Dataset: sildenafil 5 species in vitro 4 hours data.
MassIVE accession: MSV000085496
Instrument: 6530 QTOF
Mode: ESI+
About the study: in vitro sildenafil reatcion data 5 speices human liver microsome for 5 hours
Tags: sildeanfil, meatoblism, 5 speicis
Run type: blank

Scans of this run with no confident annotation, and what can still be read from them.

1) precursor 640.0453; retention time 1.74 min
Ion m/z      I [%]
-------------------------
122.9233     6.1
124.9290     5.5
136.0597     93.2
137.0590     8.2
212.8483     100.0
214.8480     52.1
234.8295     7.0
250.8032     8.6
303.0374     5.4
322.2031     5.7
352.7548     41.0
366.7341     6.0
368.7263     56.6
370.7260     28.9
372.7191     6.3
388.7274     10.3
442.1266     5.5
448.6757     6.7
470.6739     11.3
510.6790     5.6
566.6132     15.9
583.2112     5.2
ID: Likely formula C15H24N5O17P3 ([M+H]+, ion C15H25N5O17P3+). Much of the strong signal is not assigned to this ion.

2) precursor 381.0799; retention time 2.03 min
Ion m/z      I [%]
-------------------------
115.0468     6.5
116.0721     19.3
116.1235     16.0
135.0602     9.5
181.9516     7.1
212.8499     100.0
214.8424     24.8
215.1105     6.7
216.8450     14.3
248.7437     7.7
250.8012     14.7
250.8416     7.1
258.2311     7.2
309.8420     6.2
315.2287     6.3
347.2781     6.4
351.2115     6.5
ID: Reads as inorganic or metal-containing ion. This scan alone may not settle the call.

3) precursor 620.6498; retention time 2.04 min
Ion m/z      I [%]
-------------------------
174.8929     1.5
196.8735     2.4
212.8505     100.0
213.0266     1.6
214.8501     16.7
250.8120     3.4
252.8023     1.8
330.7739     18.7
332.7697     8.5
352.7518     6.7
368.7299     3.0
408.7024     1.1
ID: Reads as inorganic or metal-containing ion.

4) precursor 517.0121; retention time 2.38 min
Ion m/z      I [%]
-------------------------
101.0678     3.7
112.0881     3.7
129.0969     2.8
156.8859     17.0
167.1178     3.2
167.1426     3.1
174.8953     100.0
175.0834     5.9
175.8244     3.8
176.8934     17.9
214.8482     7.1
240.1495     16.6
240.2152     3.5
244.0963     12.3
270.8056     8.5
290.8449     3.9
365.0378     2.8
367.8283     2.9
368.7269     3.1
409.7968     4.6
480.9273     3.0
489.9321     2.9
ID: Reads as inorganic or metal-containing ion. This scan alone may not settle the call.

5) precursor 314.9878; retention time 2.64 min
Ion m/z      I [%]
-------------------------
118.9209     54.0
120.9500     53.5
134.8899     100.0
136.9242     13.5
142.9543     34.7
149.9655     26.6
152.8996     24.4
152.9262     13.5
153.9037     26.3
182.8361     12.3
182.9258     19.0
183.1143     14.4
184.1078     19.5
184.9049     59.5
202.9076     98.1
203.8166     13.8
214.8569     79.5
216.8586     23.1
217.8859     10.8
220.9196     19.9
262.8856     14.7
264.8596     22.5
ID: Reads as inorganic or metal-containing ion.

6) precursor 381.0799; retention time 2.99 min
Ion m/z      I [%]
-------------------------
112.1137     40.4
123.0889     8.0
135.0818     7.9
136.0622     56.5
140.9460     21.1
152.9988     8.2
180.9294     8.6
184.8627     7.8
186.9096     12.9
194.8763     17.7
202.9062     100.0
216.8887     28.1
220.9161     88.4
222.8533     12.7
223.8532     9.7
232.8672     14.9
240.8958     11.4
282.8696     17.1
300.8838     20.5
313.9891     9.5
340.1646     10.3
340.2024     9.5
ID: Reads as inorganic or metal-containing ion.

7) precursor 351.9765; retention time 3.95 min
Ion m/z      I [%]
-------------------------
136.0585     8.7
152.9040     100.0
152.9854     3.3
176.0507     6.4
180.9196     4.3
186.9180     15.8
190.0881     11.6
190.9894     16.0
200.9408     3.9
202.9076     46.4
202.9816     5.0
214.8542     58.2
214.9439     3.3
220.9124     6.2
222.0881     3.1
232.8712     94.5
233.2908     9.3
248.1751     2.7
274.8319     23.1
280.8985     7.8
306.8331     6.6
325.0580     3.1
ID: Reads as inorganic or metal-containing ion.

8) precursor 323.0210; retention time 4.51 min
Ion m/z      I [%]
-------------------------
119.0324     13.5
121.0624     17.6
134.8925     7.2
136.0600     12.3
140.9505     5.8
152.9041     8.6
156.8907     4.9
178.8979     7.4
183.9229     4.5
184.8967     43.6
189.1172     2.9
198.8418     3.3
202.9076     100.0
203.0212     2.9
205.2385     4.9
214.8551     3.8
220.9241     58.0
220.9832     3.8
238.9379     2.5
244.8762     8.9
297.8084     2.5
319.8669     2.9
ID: Reads as inorganic or metal-containing ion.

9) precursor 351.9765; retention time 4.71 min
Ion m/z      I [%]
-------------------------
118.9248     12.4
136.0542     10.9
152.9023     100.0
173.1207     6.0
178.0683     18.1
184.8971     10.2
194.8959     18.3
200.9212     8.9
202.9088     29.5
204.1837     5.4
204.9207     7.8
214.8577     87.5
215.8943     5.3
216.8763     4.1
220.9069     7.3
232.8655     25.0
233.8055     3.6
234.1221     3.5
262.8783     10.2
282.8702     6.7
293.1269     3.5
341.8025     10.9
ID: Reads as inorganic or metal-containing ion.

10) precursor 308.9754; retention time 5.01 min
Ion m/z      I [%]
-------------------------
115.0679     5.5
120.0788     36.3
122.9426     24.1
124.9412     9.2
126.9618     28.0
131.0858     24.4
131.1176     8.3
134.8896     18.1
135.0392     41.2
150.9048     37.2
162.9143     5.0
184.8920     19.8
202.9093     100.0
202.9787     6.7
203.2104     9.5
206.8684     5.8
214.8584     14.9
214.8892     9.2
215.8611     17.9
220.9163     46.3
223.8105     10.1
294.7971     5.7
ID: Reads as inorganic or metal-containing ion.

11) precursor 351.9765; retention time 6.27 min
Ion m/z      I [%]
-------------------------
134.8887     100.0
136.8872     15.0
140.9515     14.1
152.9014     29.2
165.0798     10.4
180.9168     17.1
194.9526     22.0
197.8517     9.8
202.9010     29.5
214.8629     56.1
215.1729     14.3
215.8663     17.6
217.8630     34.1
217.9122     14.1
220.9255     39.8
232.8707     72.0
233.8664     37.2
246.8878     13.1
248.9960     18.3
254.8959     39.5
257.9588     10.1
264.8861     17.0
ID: Reads as inorganic or metal-containing ion.

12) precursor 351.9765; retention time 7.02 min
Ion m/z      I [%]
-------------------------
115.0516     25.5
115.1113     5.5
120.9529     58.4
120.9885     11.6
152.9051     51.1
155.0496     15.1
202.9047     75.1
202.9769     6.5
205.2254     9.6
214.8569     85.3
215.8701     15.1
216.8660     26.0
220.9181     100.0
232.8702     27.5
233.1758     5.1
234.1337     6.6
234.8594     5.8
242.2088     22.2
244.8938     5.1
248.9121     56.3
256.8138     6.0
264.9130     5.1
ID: Reads as inorganic or metal-containing ion.

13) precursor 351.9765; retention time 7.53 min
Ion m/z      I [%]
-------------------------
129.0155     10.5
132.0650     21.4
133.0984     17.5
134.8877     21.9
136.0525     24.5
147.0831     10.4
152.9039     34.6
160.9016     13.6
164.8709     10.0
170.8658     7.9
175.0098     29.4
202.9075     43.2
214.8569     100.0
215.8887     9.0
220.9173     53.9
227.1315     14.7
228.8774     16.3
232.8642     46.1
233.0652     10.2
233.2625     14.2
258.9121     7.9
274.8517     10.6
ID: Reads as inorganic or metal-containing ion. This scan alone may not settle the call.

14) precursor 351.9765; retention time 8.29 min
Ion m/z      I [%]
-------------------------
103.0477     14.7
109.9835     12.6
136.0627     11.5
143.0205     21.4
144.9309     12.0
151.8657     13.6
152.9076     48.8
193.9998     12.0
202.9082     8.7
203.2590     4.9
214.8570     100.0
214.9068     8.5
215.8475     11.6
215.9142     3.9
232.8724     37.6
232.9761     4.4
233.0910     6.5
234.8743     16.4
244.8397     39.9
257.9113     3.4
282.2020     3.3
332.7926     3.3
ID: Reads as inorganic or metal-containing ion.

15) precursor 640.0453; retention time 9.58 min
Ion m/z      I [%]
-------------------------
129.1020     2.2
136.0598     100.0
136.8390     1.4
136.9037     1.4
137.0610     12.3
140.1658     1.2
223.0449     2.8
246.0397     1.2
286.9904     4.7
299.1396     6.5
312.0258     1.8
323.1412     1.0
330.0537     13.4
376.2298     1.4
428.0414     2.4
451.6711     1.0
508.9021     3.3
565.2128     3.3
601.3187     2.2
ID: Tentative composition C15H25N5O17P3+. This scan alone may not settle the call.
Chance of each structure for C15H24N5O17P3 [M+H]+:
  Nc1ncnc2c1ncn2C1OC(COP(=O)(O)OP(=O)(O)OCC(O)C(O)C(O)C=O)C(O)C1OP(=O)(O)O, p=0.24
  Nc1ncnc2c1ncn2C1OC(COP(=O)(OCC(O)C(O)C(O)C=O)OP(=O)(O)O)C(O)C1OP(=O)(O)O, p=0.03
  ADP-ribose 2'-phosphate, Nc1ncnc2c1ncn2C1OC(COP(=O)(O)OP(=O)(O)OC2OC(CO)C(O)C2O)C(O)C1OP(=O)(O)O, p=0.03
  ADP-ribose 1''-phosphate, Nc1ncnc2c1ncn2C1OC(COP(=O)(O)OP(=O)(O)OCC2OC(OP(=O)(O)O)C(O)C2O)C(O)C1O, p=0.03
  Nc1ncnc2c1ncn2C1OC(COP(=O)(O)OP(=O)(O)OCC2OC(O)C(O)C2O)C(O)C1OP(=O)(O)O, p=0.03
  other, p=0.64
